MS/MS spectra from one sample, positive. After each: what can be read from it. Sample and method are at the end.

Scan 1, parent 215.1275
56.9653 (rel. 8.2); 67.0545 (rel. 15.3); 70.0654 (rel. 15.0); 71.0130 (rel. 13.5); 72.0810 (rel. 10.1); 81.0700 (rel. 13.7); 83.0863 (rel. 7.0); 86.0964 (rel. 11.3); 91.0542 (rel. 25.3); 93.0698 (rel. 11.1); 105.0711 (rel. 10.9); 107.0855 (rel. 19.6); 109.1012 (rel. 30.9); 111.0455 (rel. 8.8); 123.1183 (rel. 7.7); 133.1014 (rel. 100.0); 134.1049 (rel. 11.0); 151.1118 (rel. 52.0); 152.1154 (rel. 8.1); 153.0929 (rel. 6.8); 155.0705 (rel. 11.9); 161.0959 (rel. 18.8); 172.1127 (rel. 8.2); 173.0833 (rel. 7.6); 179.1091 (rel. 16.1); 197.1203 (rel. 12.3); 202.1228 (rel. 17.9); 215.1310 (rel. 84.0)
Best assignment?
Losses from the precursor: 3 H2O to 161.0959, CH2O2 + H2O to 151.1118. Fragments with one fitting formula: 109.1012 C8H13+, 107.0855 C8H11+, 93.0698 C7H9+, 86.0964 C5H12N+, 83.0863 C6H11+, 81.0700 C6H9+, 72.0810 C4H10N+, 71.0130 C3H3O2+, 70.0654 C4H8N+, 67.0545 C5H7+. Possible markers: 70.0654 (proline immonium). No formula scored well. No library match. tR 2.6 min.

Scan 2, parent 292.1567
69.0702 (rel. 9.8) <C5H9+>; 70.0654 (rel. 11.6) <C4H8N+>; 72.0810 (rel. 8.0) <C4H10N+>; 81.0700 (rel. 8.4) <C6H9+>; 83.0856 (rel. 12.3) <C6H11+>; 84.0808 (rel. 5.5) <C5H10N+>; 86.0964 (rel. 20.6) <C5H12N+>; 93.0698 (rel. 11.7) <C7H9+>; 95.0855 (rel. 7.4) <C7H11+>; 107.0493 (rel. 4.8) <C7H7O+>; 107.0856 (rel. 8.7) <C8H11+>; 109.1012 (rel. 7.4) <C8H13+>; 111.0805 (rel. 6.5) <C7H11O+>; 116.0708 (rel. 4.6) <C5H10NO2+>; 121.1011 (rel. 9.4) <C9H13+>; 124.0758 (rel. 7.6) <C7H10NO+>; 126.0220 (rel. 100.0) <C2H8NO3S+>; 149.1324 (rel. 13.5) <C11H17+>; 167.1431 (rel. 11.6) <C11H19O+>; 229.1594 (rel. 4.4); 292.1569 (rel. 30.0) <C13H26NO4S+ precursor>
Best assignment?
A weak lead: FA 11:1 amide of taurine, C13H25NO4S, [M+H]+. (p = 0.77). tR 2.6 min.

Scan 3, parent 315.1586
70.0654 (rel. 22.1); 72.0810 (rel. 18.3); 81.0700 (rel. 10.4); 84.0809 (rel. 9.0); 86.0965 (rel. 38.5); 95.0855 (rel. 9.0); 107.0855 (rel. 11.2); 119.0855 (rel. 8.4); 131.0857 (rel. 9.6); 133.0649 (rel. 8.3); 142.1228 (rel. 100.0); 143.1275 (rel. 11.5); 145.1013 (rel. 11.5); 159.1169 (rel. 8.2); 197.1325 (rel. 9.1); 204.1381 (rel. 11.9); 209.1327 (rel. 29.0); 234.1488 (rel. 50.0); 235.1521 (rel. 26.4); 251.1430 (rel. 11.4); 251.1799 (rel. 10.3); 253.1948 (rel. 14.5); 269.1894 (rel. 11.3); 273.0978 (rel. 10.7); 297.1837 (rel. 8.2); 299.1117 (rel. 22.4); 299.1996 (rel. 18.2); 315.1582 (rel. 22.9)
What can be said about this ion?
Losses from the precursor: CH2O2 + H2O to 251.1430. Fragments with one fitting formula: 159.1169 C12H15+, 145.1013 C11H13+, 131.0857 C10H11+, 119.0855 C9H11+, 107.0855 C8H11+, 95.0855 C7H11+, 86.0965 C5H12N+, 84.0809 C5H10N+, 81.0700 C6H9+, 72.0810 C4H10N+, 70.0654 C4H8N+. Possible markers: 86.0965 (leucine or isoleucine immonium), 70.0654 (proline immonium). No formula scored well. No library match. tR 2.6 min.

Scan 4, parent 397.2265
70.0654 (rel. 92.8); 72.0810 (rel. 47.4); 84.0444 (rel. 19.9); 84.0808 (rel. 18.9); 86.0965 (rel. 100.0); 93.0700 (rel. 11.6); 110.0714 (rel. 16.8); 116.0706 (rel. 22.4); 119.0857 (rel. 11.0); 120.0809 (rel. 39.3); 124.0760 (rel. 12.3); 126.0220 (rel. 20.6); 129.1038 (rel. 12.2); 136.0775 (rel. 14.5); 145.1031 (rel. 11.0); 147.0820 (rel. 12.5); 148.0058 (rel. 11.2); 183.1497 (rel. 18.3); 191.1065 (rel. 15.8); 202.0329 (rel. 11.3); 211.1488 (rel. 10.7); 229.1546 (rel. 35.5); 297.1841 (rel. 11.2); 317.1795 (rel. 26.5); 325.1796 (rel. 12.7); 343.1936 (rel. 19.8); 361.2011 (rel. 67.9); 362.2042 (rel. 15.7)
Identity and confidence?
Losses from the precursor: 3 H2O to 343.1936. Fragments with one fitting formula: 124.0760 C7H10NO+, 120.0809 C8H10N+, 119.0857 C9H11+, 116.0706 C5H10NO2+, 93.0700 C7H9+, 86.0965 C5H12N+, 84.0808 C5H10N+, 84.0444 C4H6NO+, 72.0810 C4H10N+, 70.0654 C4H8N+. Possible markers: 120.0809 (phenylalanine immonium), 86.0965 (leucine or isoleucine immonium), 84.0808 (lysine or pipecolate immonium). No formula scored well. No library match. tR 2.6 min.

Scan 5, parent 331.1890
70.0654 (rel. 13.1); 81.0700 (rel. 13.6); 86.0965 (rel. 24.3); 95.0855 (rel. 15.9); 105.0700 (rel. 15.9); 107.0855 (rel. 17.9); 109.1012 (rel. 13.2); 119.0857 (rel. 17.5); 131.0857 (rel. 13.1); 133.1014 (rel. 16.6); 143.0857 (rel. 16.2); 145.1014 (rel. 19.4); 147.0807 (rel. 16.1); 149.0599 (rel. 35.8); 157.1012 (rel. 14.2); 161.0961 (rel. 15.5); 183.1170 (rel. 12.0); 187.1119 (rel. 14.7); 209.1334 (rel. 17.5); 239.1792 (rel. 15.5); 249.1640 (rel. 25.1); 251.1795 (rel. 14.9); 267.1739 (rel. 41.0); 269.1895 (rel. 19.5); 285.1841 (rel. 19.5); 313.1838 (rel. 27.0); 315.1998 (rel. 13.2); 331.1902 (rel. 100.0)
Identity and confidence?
Losses from the precursor: CH2O2 to 285.1841, CH2O2 + H2O to 267.1739. Fragments with one fitting formula: 157.1012 C12H13+, 145.1014 C11H13+, 143.0857 C11H11+, 133.1014 C10H13+, 131.0857 C10H11+, 119.0857 C9H11+, 109.1012 C8H13+, 107.0855 C8H11+, 105.0700 C8H9+, 95.0855 C7H11+, 86.0965 C5H12N+, 81.0700 C6H9+, 70.0654 C4H8N+. Possible markers: 86.0965 (leucine or isoleucine immonium), 70.0654 (proline immonium). No formula scored well. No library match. tR 2.6 min.

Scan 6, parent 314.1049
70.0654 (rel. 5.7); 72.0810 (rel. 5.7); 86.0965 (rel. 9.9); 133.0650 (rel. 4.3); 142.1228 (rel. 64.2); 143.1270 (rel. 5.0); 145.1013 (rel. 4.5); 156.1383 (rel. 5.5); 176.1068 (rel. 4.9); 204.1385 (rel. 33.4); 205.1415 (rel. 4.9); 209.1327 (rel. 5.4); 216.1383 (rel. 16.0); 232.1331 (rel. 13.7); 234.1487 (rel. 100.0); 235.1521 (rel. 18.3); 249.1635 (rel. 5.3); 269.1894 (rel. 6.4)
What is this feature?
Losses from the precursor: SO3 to 234.1487. Fragments with one fitting formula: 86.0965 C5H12N+, 72.0810 C4H10N+, 70.0654 C4H8N+. Ranked ion formulas (unconfirmed): C14H20NO5S+ (71% of fragment height). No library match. tR 2.6 min.

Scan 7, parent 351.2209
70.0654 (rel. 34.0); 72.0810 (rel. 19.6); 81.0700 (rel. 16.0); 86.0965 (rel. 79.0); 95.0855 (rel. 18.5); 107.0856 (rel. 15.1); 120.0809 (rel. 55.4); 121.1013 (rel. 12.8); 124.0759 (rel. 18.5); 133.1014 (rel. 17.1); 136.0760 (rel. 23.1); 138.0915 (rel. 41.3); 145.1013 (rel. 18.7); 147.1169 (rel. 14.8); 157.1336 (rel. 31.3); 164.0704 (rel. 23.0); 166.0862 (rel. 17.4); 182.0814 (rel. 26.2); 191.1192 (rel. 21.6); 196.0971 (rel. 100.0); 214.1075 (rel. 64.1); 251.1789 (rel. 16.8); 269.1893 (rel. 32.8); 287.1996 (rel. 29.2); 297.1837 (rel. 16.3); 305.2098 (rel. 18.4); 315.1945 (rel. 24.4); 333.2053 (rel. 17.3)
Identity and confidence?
Fragments with one fitting formula: 147.1169 C11H15+, 145.1013 C11H13+, 136.0760 C8H10NO+, 133.1014 C10H13+, 121.1013 C9H13+, 120.0809 C8H10N+, 107.0856 C8H11+, 95.0855 C7H11+, 86.0965 C5H12N+, 81.0700 C6H9+, 72.0810 C4H10N+, 70.0654 C4H8N+. Possible markers: 136.0760 (tyrosine immonium), 120.0809 (phenylalanine immonium), 86.0965 (leucine or isoleucine immonium). No formula scored well. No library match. tR 2.6 min.

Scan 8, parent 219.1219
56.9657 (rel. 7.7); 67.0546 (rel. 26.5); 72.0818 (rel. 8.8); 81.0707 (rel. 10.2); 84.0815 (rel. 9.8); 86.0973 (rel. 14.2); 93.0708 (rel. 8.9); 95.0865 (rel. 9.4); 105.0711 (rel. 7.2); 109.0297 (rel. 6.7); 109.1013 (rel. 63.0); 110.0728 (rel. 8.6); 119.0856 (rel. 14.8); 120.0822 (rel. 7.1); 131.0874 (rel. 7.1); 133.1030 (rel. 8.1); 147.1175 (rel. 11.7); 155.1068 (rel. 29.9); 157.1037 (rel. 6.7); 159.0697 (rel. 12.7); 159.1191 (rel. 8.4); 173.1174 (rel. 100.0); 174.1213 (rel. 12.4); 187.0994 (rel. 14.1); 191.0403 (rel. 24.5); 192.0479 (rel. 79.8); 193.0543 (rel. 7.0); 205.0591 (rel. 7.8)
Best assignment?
Losses from the precursor: CH2O2 to 173.1174, CH2O2 + H2O to 155.1068. Fragments with one fitting formula: 147.1175 C11H15+, 119.0856 C9H11+, 109.1013 C8H13+, 95.0865 C7H11+, 93.0708 C7H9+, 86.0973 C5H12N+, 84.0815 C5H10N+, 81.0707 C6H9+, 72.0818 C4H10N+, 67.0546 C5H7+. No formula scored well. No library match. tR 2.6 min.

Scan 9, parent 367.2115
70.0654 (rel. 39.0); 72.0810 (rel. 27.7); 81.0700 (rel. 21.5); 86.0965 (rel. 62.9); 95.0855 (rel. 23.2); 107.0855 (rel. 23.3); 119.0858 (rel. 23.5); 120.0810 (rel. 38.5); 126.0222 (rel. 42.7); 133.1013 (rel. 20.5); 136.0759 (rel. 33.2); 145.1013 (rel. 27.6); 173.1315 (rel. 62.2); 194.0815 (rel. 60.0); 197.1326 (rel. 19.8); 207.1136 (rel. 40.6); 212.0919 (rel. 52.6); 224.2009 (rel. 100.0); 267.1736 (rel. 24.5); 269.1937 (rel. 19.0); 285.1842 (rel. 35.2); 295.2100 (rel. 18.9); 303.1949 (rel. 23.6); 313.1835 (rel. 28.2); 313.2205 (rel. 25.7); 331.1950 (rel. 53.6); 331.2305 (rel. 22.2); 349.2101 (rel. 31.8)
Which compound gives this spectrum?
Losses from the precursor: CH2O2 + H2O to 303.1949. Fragments with one fitting formula: 145.1013 C11H13+, 133.1013 C10H13+, 120.0810 C8H10N+, 119.0858 C9H11+, 107.0855 C8H11+, 95.0855 C7H11+, 86.0965 C5H12N+, 81.0700 C6H9+, 72.0810 C4H10N+, 70.0654 C4H8N+. Possible markers: 120.0810 (phenylalanine immonium), 86.0965 (leucine or isoleucine immonium), 70.0654 (proline immonium). No formula scored well. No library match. tR 2.6 min.

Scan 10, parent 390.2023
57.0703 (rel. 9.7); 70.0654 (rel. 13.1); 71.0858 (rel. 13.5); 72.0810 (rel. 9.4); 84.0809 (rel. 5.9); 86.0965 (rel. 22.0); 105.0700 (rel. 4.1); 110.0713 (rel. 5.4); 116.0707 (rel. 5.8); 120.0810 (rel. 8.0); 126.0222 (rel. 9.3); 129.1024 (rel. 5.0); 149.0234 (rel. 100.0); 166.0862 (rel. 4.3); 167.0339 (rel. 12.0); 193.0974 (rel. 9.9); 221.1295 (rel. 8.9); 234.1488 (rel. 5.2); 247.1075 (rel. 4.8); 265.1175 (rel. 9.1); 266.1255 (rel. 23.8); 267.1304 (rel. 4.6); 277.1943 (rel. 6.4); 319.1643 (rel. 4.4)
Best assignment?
Fragments with one fitting formula: 120.0810 C8H10N+, 116.0707 C5H10NO2+, 86.0965 C5H12N+, 84.0809 C5H10N+, 72.0810 C4H10N+, 71.0858 C5H11+, 70.0654 C4H8N+, 57.0703 C4H9+. Possible markers: 86.0965 (leucine or isoleucine immonium). Ranked ion formulas (unconfirmed): C20H28N3O5+ (96% of fragment height). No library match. tR 2.6 min.

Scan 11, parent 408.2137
70.0654 (rel. 11.2) <C4H8N+>; 72.0811 (rel. 9.8) <C4H10N+>; 84.0444 (rel. 4.4) <C4H6NO+>; 84.0809 (rel. 4.3) <C5H10N+>; 86.0965 (rel. 100.0) <C5H12N+>; 87.0997 (rel. 6.5); 102.0550 (rel. 4.8) <C4H8NO2+>; 116.0707 (rel. 7.2) <C5H10NO2+>; 120.0809 (rel. 22.2) <C8H10N+>; 126.0220 (rel. 6.8); 128.1071 (rel. 38.8) <C7H14NO+>; 129.1107 (rel. 5.1); 132.1020 (rel. 5.3) <C6H14NO2+>; 136.0760 (rel. 49.9) <C8H10NO+>; 137.0794 (rel. 4.9); 166.0864 (rel. 8.4) <C9H12NO2+>; 168.1019 (rel. 9.0) <C9H14NO2+>; 215.1390 (rel. 13.8) <C10H19N2O3+>; 243.1319 (rel. 7.5); 249.1595 (rel. 22.6) <C14H21N2O2+>; 257.1280 (rel. 7.8) <C15H17N2O2+>; 257.1640 (rel. 6.1) <C16H21N2O+>; 277.1537 (rel. 6.8) <C15H21N2O3+>; 283.1261 (rel. 7.6); 285.1227 (rel. 10.8) <C13H19NO6+•>; 287.1958 (rel. 15.1) <C14H27N2O4+>; 288.1994 (rel. 4.9); 408.2118 (rel. 16.8) <C20H30N3O6+ precursor>
Best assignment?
Likely formula C20H29N3O6 ([M+H]+, ion C20H30N3O6+). (p = 0.91). tR 2.6 min.
Ranked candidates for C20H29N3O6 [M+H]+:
- Glu-Leu-Phe, CC(C)CC(NC(=O)C(N)CCC(=O)O)C(=O)NC(Cc1ccccc1)C(=O)O 8%
- Glu-Ile-Phe, CCC(C)C(NC(=O)C(N)CCC(=O)O)C(=O)NC(Cc1ccccc1)C(=O)O 3%
- none of these 89%

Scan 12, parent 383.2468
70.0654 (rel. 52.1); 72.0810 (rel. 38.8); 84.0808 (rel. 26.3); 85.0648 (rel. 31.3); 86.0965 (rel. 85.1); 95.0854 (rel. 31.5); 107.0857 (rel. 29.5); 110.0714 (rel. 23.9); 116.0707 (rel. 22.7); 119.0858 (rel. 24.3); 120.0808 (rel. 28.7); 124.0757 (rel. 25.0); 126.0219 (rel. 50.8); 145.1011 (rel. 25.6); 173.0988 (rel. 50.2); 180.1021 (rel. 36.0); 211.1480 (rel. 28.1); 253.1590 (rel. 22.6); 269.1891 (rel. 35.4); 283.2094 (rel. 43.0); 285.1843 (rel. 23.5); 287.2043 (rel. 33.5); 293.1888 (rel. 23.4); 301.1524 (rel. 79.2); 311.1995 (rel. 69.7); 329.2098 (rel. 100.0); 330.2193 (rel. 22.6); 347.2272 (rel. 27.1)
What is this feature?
Losses from the precursor: 2 H2O to 347.2272. Fragments with one fitting formula: 145.1011 C11H13+, 120.0808 C8H10N+, 119.0858 C9H11+, 116.0707 C5H10NO2+, 107.0857 C8H11+, 95.0854 C7H11+, 86.0965 C5H12N+, 84.0808 C5H10N+, 72.0810 C4H10N+, 70.0654 C4H8N+. Possible markers: 120.0808 (phenylalanine immonium), 86.0965 (leucine or isoleucine immonium), 84.0808 (lysine or pipecolate immonium). No formula scored well. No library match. tR 2.6 min.

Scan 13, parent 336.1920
70.0654 (rel. 8.5) <C4H8N+>; 72.0810 (rel. 6.2) <C4H10N+>; 81.0699 (rel. 5.1) <C6H9+>; 86.0965 (rel. 55.9) <C5H12N+>; 93.0699 (rel. 7.8) <C7H9+>; 95.0855 (rel. 5.1) <C7H11+>; 107.0856 (rel. 4.7) <C8H11+>; 120.0809 (rel. 100.0) <C8H10N+>; 121.0843 (rel. 8.6); 124.0758 (rel. 10.9) <C7H10NO+>; 126.0221 (rel. 41.1); 132.1021 (rel. 10.7) <C6H14NO2+>; 133.1009 (rel. 4.3) <C10H13+>; 135.1169 (rel. 4.3) <C10H15+>; 143.1180 (rel. 53.9) <C7H15N2O+>; 144.1217 (rel. 4.5); 149.1325 (rel. 15.8) <C11H17+>; 152.0705 (rel. 6.2) <C8H10NO2+>; 166.0862 (rel. 19.2) <C9H12NO2+>; 171.1129 (rel. 9.0) <C8H15N2O2+>; 177.1023 (rel. 63.9) <C10H13N2O+>; 177.1276 (rel. 5.5) <C12H17O+>; 178.1059 (rel. 7.4); 194.0813 (rel. 15.0) <C10H12NO3+>; 196.0970 (rel. 9.2) <C10H14NO3+>; 205.0974 (rel. 14.1) <C11H13N2O2+>; 212.0922 (rel. 4.7) <C10H14NO4+>; 214.1074 (rel. 8.1) <C10H16NO4+>
What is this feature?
Tentatively Gly-Leu-Phe, CC(C)CC(NC(=O)CN)C(=O)NC(Cc1ccccc1)C(=O)O or a related isomer (C17H25N3O4, [M+H]+). (p = 0.51). tR 2.6 min.
Ranked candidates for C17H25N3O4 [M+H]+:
- Gly-Leu-Phe, CC(C)CC(NC(=O)CN)C(=O)NC(Cc1ccccc1)C(=O)O 29%
- Gly-Phe-Leu, CC(C)CC(NC(=O)C(Cc1ccccc1)NC(=O)CN)C(=O)O 5%
- Gly-Phe-Ile, CCC(C)C(NC(=O)C(Cc1ccccc1)NC(=O)CN)C(=O)O 5%
- Gly-Ile-Phe, CCC(C)C(NC(=O)CN)C(=O)NC(Cc1ccccc1)C(=O)O 5%
- none of these 56%

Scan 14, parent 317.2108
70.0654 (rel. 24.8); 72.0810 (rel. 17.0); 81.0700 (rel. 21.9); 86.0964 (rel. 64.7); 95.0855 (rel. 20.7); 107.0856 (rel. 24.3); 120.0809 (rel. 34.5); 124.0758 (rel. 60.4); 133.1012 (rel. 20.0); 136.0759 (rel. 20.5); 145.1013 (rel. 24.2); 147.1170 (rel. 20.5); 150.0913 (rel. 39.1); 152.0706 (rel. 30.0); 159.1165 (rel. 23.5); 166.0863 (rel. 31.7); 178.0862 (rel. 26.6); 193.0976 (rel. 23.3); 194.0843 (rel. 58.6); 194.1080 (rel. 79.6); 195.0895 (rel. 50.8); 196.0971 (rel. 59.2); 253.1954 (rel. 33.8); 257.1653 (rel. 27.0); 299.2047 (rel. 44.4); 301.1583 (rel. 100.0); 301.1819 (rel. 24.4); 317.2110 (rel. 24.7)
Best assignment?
Losses from the precursor: CH2O2 + H2O to 253.1954. Fragments with one fitting formula: 159.1165 C12H15+, 147.1170 C11H15+, 145.1013 C11H13+, 133.1012 C10H13+, 107.0856 C8H11+, 95.0855 C7H11+, 86.0964 C5H12N+, 81.0700 C6H9+, 72.0810 C4H10N+, 70.0654 C4H8N+. Possible markers: 86.0964 (leucine or isoleucine immonium), 70.0654 (proline immonium). No formula scored well. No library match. tR 2.6 min.

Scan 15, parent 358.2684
70.0654 (rel. 5.4) <C4H8N+>; 72.0810 (rel. 4.5) <C4H10N+>; 86.0965 (rel. 100.0) <C5H12N+>; 87.0997 (rel. 5.7); 126.0222 (rel. 5.2); 137.0599 (rel. 33.3) <C8H9O2+>; 199.1807 (rel. 37.1) <C11H23N2O+>; 200.1842 (rel. 5.2); 227.1754 (rel. 12.3) <C12H23N2O2+>; 245.1857 (rel. 4.3) <C12H25N2O3+>
Best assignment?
Likely formula C18H35N3O4 ([M+H]+, ion C18H36N3O4+). (p = 0.95). tR 2.6 min.
Ranked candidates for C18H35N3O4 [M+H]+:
- Leu-leu-leu, CC(C)CC(N)C(=O)NC(CC(C)C)C(=O)NC(CC(C)C)C(=O)O 15%
- Ile-Ile-Ile, CCC(C)C(N)C(=O)NC(C(=O)NC(C(=O)O)C(C)CC)C(C)CC 4%
- none of these 81%

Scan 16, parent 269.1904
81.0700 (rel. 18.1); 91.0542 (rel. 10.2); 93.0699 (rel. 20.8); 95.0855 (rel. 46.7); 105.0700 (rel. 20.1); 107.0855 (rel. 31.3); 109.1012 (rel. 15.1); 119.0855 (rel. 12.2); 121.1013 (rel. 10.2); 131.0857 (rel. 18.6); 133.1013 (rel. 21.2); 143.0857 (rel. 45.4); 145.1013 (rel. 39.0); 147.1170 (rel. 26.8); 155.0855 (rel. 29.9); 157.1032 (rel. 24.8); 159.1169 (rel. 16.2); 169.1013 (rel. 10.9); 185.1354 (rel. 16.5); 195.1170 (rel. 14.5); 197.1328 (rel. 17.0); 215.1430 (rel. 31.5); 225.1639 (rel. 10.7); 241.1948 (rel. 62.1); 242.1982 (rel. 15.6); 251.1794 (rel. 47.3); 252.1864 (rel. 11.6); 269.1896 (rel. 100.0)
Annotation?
Losses from the precursor: H2O to 251.1794, CO to 241.1948. Fragments with one fitting formula: 169.1013 C13H13+, 159.1169 C12H15+, 155.0855 C12H11+, 147.1170 C11H15+, 145.1013 C11H13+, 143.0857 C11H11+, 133.1013 C10H13+, 131.0857 C10H11+, 121.1013 C9H13+, 119.0855 C9H11+, 109.1012 C8H13+, 107.0855 C8H11+, 105.0700 C8H9+, 95.0855 C7H11+, 93.0699 C7H9+, 91.0542 C7H7+, 81.0700 C6H9+. Possible markers: 91.0542 (benzyl or tropylium). No formula scored well. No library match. tR 2.6 min.

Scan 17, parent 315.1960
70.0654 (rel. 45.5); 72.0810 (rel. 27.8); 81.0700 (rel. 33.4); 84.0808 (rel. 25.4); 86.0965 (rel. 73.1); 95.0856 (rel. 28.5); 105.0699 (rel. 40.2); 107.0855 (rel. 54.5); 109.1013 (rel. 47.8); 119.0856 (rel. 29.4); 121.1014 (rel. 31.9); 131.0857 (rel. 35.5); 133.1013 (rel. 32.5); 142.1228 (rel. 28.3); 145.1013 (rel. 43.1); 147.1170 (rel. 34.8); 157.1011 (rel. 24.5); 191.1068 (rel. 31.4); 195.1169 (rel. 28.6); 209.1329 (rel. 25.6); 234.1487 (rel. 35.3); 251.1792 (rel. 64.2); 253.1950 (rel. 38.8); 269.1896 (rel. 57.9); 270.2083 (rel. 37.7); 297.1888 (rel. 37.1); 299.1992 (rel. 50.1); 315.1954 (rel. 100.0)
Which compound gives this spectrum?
Losses from the precursor: CH2O2 to 269.1896, CH2O2 + H2O to 251.1792. Fragments with one fitting formula: 157.1011 C12H13+, 147.1170 C11H15+, 145.1013 C11H13+, 133.1013 C10H13+, 131.0857 C10H11+, 121.1014 C9H13+, 119.0856 C9H11+, 109.1013 C8H13+, 107.0855 C8H11+, 105.0699 C8H9+, 95.0856 C7H11+, 86.0965 C5H12N+, 84.0808 C5H10N+, 81.0700 C6H9+, 72.0810 C4H10N+, 70.0654 C4H8N+. Possible markers: 86.0965 (leucine or isoleucine immonium), 84.0808 (lysine or pipecolate immonium), 70.0654 (proline immonium). No formula scored well. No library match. tR 2.7 min.

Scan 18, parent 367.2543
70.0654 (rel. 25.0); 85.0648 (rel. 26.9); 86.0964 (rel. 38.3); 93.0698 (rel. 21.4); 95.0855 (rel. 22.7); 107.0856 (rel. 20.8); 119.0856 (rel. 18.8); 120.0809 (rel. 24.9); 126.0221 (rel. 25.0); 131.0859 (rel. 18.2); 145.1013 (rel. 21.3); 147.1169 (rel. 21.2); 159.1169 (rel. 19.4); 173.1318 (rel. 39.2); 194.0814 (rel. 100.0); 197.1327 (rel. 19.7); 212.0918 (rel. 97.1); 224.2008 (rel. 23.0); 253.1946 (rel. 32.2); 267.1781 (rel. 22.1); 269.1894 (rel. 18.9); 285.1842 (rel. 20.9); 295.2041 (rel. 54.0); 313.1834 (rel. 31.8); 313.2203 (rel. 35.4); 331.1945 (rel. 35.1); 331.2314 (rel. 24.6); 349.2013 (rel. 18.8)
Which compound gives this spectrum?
Fragments with one fitting formula: 159.1169 C12H15+, 147.1169 C11H15+, 145.1013 C11H13+, 131.0859 C10H11+, 120.0809 C8H10N+, 119.0856 C9H11+, 107.0856 C8H11+, 95.0855 C7H11+, 93.0698 C7H9+, 86.0964 C5H12N+, 70.0654 C4H8N+. Possible markers: 120.0809 (phenylalanine immonium), 86.0964 (leucine or isoleucine immonium), 70.0654 (proline immonium). No formula scored well. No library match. tR 2.7 min.

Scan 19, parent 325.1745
126.0915 (rel. 6.2) <C7H12NO+>; 136.0759 (rel. 11.4) <C8H10NO+>; 164.0705 (rel. 100.0) <C9H10NO2+>; 165.0741 (rel. 11.1); 182.0813 (rel. 63.6) <C9H12NO3+>; 183.0847 (rel. 7.4)
Annotation?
Ion formula probably C16H25N2O5+. The call may need more than this one scan. (p = 0.60). tR 2.7 min.

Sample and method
Organism or sample type: Mus musculus
MS platform: Q-Exactive
Preparation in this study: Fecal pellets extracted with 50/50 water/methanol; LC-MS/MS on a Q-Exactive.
Material: feces
Extract: 50/50 water/methanol
Cage: 7
Time: collection 2
Genotype: LDLR knockout
Treatment: room air control
Medium: high-fat diet
Latitude and longitude as deposited: 32.84 N, 117.26 W
Dose: 6 weeks
Setting: On counter
Data set: Mouse Fecal Metabolites
Tags: Mouse, Fecal, Feces
Accession: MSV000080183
